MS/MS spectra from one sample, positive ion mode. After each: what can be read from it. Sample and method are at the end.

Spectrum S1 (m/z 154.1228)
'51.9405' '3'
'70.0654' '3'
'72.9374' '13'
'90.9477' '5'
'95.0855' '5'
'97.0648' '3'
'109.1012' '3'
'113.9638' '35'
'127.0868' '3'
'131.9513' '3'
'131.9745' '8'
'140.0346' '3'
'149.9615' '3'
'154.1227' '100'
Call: Likely inorganic or metal-containing ion. Confidence 0.80. Retention time: 114 s.

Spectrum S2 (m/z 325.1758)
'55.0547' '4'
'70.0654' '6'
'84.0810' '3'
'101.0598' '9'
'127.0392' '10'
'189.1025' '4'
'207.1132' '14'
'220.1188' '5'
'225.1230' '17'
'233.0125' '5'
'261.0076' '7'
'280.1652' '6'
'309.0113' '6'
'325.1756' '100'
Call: Tentative composition C16H25N2O5+. This scan alone may not settle the call. Confidence 0.82. Retention time: 117 s.
Peak assignments: 55.0547: C4H7+; 70.0654: C4H8N+; 84.0810: C5H10N+; 101.0598: C5H9O2+; 127.0392: C6H7O3+ (C10H18N2O2 lost); 189.1025: C11H13N2O+ (C5H12O4 lost); 207.1132: C11H15N2O2+ (C5H10O3 lost); 220.1188: C9H18NO5+ (C7H7N lost); 225.1230: C11H17N2O3+ (C5H8O2 lost); 325.1756: C16H25N2O5+ precursor

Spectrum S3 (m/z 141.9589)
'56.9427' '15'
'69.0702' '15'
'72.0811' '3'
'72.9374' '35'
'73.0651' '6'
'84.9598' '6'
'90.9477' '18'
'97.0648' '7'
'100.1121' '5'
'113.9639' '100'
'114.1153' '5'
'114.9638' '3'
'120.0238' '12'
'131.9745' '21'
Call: Likely inorganic or metal-containing ion. Confidence 0.80. Retention time: 119 s.

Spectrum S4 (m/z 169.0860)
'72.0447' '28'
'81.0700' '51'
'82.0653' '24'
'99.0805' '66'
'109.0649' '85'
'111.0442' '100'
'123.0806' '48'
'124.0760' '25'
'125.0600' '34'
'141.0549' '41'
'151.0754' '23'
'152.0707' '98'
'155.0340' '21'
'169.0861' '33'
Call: Mass differences fit H2O to 151.0754, C2H4 to 141.0549, CH2O2 to 123.0806, C2H4O2 to 109.0649. Small ions: 141.0549 C7H9O3+, 125.0600 C7H9O2+, 124.0760 C7H10NO+, 123.0806 C8H11O+, 111.0442 C6H7O2+, 109.0649 C7H9O+, 99.0805 C6H11O+, 81.0700 C6H9+. Retention time: 123 s.

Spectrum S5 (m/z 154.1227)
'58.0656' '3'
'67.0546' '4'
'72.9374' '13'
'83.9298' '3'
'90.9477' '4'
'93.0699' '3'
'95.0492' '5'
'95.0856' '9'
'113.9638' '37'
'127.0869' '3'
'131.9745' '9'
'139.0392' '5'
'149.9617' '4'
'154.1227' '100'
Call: Tentative composition C9H16NO+. Retention time: 124 s.

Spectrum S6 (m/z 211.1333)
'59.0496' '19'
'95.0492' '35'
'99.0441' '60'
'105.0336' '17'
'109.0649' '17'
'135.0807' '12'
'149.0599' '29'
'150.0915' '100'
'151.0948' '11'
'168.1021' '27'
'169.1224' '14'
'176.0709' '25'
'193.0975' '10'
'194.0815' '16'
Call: C12H19O3+; most likely C12H18O3 as [M+H]+. No structure assigned. Confidence 0.92. Retention time: 126 s.
Peak assignments: 59.0496: C3H7O+ (C9H12O2 lost); 95.0492: C6H7O+ (C6H12O2 lost); 99.0441: C5H7O2+ (C7H12O lost); 105.0336: C7H5O+ (C5H14O2 lost); 109.0649: C7H9O+ (C5H10O2 lost); 135.0807: C9H11O+ (C3H8O2 lost); 149.0599: C9H9O2+ (C3H10O lost); 169.1224: C10H17O2+ (C2H2O lost)

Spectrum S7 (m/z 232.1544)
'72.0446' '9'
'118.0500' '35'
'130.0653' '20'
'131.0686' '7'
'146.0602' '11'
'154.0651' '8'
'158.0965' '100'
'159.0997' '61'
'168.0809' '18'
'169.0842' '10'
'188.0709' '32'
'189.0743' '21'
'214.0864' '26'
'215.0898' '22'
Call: Tentative composition C11H22NO4+. Much of the strong signal is not assigned to this ion. Retention time: 127 s.

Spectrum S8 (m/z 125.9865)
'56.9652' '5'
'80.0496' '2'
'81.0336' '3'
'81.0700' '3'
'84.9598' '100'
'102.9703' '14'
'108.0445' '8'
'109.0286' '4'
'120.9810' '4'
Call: Likely calcium adduct ion: CaC3H4NO2+. Confidence 0.65. Retention time: 129 s.

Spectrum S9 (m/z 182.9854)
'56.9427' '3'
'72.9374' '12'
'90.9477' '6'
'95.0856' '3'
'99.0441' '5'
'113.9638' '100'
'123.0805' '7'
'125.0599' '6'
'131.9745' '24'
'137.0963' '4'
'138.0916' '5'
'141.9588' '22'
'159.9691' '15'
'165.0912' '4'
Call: Likely inorganic or metal-containing ion. Confidence 0.80. Retention time: 131 s.

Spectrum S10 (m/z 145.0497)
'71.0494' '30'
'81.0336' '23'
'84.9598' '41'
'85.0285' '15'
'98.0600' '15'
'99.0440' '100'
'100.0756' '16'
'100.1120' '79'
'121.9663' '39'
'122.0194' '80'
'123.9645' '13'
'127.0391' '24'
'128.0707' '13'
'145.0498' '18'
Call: Ion formula C6H9O4+; adduct and structure open. Much of the strong signal is not assigned to this ion. Retention time: 132 s.

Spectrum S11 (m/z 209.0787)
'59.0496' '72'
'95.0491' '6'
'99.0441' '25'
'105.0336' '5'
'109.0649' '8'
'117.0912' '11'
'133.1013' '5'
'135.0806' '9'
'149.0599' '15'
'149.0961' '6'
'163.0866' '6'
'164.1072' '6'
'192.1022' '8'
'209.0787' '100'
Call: Tentative composition C9H14NaO4+. The call may need more than this one scan. Confidence 0.67. Retention time: 134 s.
Peak assignments: 59.0496: C3H7O+ (C6H7NaO3 lost); 95.0491: C6H7O+ (C3H7NaO3 lost); 99.0441: C5H7O2+ (C4H7NaO2 lost); 105.0336: C7H5O+ (C2H9NaO3 lost); 109.0649: C7H9O+ (C2H5NaO3 lost); 117.0912: C6H13O2+ (C3HNaO2 lost); 135.0806: C9H11O+ (H3NaO3 lost); 149.0599: C9H9O2+ (H5NaO2 lost); 209.0787: C9H14NaO4+ precursor

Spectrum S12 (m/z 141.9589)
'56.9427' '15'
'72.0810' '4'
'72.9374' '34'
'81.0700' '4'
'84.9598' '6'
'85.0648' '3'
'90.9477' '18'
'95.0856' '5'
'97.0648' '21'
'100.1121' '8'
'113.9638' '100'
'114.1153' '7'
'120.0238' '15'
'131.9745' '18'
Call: Likely iron adduct ion: FeC3H4NO2+. Confidence 0.97. Retention time: 134 s.

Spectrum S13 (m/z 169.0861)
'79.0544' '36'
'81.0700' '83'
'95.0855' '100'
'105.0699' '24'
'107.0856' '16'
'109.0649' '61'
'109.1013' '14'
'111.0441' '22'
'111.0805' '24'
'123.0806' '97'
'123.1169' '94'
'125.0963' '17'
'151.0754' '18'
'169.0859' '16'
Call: C9H13O3+; most likely C9H12O3 as [M+H]+. No structure assigned. Confidence 0.74. Retention time: 146 s.
Peak assignments: 79.0544: C6H7+ (C3H6O3 lost); 81.0700: C6H9+ (C3H4O3 lost); 95.0855: C7H11+ (C2H2O3 lost); 105.0699: C8H9+ (CH2O2 + H2O lost); 107.0856: C8H11+ (CH2O3 lost); 109.0649: C7H9O+ (C2H4O2 lost); 111.0441: C6H7O2+ (C3H6O lost); 111.0805: C7H11O+ (C2H2O2 lost); 123.0806: C8H11O+ (CH2O2 lost); 125.0963: C8H13O+ (CO2 lost); 151.0754: C9H11O2+ (H2O lost); 169.0859: C9H13O3+ precursor

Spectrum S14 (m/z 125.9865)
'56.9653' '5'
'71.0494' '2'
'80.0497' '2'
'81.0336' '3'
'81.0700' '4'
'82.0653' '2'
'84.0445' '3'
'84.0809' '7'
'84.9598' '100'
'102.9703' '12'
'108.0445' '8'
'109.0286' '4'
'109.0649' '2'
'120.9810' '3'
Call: Likely calcium adduct ion: CaC3H4NO2+. Confidence 0.65. Retention time: 148 s.

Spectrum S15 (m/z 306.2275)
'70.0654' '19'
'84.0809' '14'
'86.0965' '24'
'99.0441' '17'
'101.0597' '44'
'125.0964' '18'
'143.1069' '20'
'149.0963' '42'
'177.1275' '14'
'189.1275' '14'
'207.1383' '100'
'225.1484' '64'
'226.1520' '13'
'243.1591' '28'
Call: Tentative composition C15H32NO5+. Confidence 0.81. Retention time: 149 s.
Peak assignments: 99.0441: C5H7O2+; 101.0597: C5H9O2+; 125.0964: C8H13O+ (C7H19NO4 lost); 143.1069: C8H15O2+ (C7H17NO3 lost); 149.0963: C10H13O+ (C5H19NO4 lost); 177.1275: C12H17O+ (C3H15NO4 lost); 189.1275: C13H17O+ (C2H15NO4 lost); 207.1383: C13H19O2+ (C2H13NO3 lost); 225.1484: C13H21O3+ (C2H11NO2 lost); 243.1591: C13H23O4+ (C2H9NO lost)

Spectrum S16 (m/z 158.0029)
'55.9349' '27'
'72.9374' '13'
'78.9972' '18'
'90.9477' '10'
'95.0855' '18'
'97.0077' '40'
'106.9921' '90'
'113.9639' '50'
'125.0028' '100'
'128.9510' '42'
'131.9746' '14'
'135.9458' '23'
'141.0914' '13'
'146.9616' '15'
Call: Likely iron adduct ion: FeC5H10O2+. Confidence 0.97. Retention time: 151 s.

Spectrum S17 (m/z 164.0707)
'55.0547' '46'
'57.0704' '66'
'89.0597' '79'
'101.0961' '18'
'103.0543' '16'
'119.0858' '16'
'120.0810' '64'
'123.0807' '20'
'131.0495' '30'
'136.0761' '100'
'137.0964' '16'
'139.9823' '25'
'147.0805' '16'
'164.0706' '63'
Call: Ion formula C9H10NO2+; adduct and structure open. Retention time: 164 s.

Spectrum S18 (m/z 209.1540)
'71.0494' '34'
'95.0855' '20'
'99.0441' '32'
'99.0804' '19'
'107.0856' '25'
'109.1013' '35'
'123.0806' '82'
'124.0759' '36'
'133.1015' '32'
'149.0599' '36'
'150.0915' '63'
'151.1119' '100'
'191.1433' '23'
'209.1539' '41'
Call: C13H21O2+; most likely C13H20O2 as [M+H]+. No structure assigned. Confidence 0.77. Retention time: 169 s.
Peak assignments: 71.0494: C4H7O+ (C9H14O lost); 95.0855: C7H11+ (C6H10O2 lost); 99.0441: C5H7O2+ (C8H14 lost); 99.0804: C6H11O+ (C7H10O lost); 107.0856: C8H11+ (C5H10O2 lost); 109.1013: C8H13+ (C5H8O2 lost); 123.0806: C8H11O+ (C5H10O lost); 133.1015: C10H13+ (C3H8O2 lost); 151.1119: C10H15O+ (C3H6O lost); 191.1433: C13H19O+ (H2O lost); 209.1539: C13H21O2+ precursor
Possible structures for C13H20O2 [M+H]+ (probability): 11% CC(=O)C=CC12OC1(C)CCCC2(C)C; 9% 3,5,5-trimethyl-4-(3-oxobutyl)cyclohex-2-en-1-one, CC(=O)CCC1C(C)=CC(=O)CC1(C)C; 80% not listed

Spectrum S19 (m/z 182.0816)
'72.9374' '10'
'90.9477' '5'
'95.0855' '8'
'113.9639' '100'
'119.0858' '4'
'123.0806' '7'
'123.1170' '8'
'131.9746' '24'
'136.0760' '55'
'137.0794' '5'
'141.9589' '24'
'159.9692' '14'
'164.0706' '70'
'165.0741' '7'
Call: C9H12NO3+; most likely C9H11NO3 as [M+H]+. No structure assigned. Much of the strong signal is not assigned to this ion. Retention time: 175 s.

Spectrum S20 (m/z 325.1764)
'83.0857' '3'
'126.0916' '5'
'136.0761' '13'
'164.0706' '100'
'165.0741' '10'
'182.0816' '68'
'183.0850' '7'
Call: Tentative composition C16H25N2O5+. This ion alone may not settle the call. Confidence 0.52. Retention time: 175 s.
Peak assignments: 126.0916: C7H12NO+ (C9H13NO4 lost); 136.0761: C8H10NO+ (C8H15NO4 lost); 164.0706: C9H10NO2+ (C7H15NO3 lost); 182.0816: C9H12NO3+ (C7H13NO2 lost)

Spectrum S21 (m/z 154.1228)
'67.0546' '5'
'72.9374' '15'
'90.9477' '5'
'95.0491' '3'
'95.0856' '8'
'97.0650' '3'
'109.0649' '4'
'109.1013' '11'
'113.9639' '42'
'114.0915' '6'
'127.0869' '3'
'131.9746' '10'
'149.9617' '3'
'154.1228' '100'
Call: Tentative composition C9H16NO+. Retention time: 179 s.

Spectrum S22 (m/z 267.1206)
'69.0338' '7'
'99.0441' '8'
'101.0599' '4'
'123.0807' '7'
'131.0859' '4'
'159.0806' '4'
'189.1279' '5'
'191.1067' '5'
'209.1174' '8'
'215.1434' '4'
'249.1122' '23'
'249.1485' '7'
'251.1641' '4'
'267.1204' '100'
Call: C12H20NaO5+; most likely C12H20O5 as [M+Na]+. No structure assigned. This scan alone may not settle the call. Confidence 0.70. Retention time: 188 s.
Peak assignments: 69.0338: C4H5O+ (C8H15NaO4 lost); 99.0441: C5H7O2+ (C7H13NaO3 lost); 101.0599: C5H9O2+ (C7H11NaO3 lost); 123.0807: C8H11O+ (C4H9NaO4 lost); 131.0859: C10H11+ (C2H9NaO5 lost); 159.0806: C11H11O+ (CH9NaO4 lost); 191.1067: C12H15O2+ (H5NaO3 lost); 209.1174: C12H17O3+ (H3NaO2 lost); 267.1204: C12H20NaO5+ precursor

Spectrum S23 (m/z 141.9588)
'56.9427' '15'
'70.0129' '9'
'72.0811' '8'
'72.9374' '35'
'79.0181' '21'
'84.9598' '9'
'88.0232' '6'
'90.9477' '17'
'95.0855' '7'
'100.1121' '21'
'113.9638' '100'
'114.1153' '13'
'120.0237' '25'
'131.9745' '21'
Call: Likely iron adduct ion: FeC3H4NO2+. Confidence 0.97. Retention time: 190 s.

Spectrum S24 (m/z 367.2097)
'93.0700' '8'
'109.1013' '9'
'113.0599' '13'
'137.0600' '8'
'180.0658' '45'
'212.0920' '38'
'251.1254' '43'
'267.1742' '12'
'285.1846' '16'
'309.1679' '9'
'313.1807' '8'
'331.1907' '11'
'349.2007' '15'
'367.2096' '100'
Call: Tentative composition C18H32NaO6+. This scan alone may not settle the call. Retention time: 190 s.

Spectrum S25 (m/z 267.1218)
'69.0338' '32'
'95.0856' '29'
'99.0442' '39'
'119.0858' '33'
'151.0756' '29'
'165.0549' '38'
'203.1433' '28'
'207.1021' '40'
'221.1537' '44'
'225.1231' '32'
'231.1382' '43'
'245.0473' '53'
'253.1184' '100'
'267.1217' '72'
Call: Tentative composition C14H19O5+. This scan alone may not settle the call. Confidence 0.89. Retention time: 199 s.
Peak assignments: 69.0338: C4H5O+ (C10H14O4 lost); 95.0856: C7H11+ (C7H8O5 lost); 99.0442: C5H7O2+ (C9H12O3 lost); 119.0858: C9H11+ (C5H8O5 lost); 151.0756: C9H11O2+ (C5H8O3 lost); 165.0549: C9H9O3+ (C5H10O2 lost); 207.1021: C12H15O3+ (C2H4O2 lost); 267.1217: C14H19O5+ precursor

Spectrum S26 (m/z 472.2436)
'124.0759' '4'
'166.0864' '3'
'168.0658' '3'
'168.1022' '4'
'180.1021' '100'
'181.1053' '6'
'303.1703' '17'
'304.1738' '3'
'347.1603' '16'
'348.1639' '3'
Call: C25H34N3O6+; most likely C25H33N3O6 as [M+H]+. No structure assigned. This scan alone may not settle the call. Confidence 0.84. Retention time: 205 s.
Peak assignments: 180.1021: C10H14NO2+; 303.1703: C17H23N2O3+ (C8H11NO3 lost); 347.1603: C18H23N2O5+ (C7H11NO lost)

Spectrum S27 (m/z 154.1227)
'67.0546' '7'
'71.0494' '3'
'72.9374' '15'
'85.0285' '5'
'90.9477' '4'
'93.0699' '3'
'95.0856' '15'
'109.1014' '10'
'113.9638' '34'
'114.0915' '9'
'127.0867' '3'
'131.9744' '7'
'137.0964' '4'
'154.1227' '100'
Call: Tentative composition C9H16NO+. Retention time: 207 s.

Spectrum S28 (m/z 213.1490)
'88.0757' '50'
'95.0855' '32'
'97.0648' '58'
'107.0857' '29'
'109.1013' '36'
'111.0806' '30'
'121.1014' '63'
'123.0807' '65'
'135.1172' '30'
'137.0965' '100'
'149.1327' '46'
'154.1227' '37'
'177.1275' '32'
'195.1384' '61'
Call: Mass differences fit H2O to 195.1384, 2 H2O to 177.1275, CH2O2 + H2O to 149.1327. Small ions: 154.1227 C9H16NO+, 149.1327 C11H17+, 137.0965 C9H13O+, 135.1172 C10H15+, 123.0807 C8H11O+, 121.1014 C9H13+, 111.0806 C7H11O+, 109.1013 C8H13+, 107.0857 C8H11+, 97.0648 C6H9O+, 95.0855 C7H11+. Retention time: 215 s.

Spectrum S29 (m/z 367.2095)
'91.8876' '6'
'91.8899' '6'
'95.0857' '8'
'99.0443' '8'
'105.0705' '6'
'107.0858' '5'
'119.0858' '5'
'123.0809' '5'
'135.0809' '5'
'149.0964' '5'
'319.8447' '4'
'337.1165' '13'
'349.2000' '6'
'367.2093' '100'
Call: Tentative composition C18H32NaO6+. Confidence 0.61. Retention time: 218 s.
Peak assignments: 95.0857: C7H11+; 99.0443: C5H7O2+; 105.0705: C8H9+; 107.0858: C8H11+; 119.0858: C9H11+; 123.0809: C8H11O+; 135.0809: C9H11O+; 149.0964: C10H13O+; 349.2000: C18H30NaO5+ (H2O lost); 367.2093: C18H32NaO6+ precursor
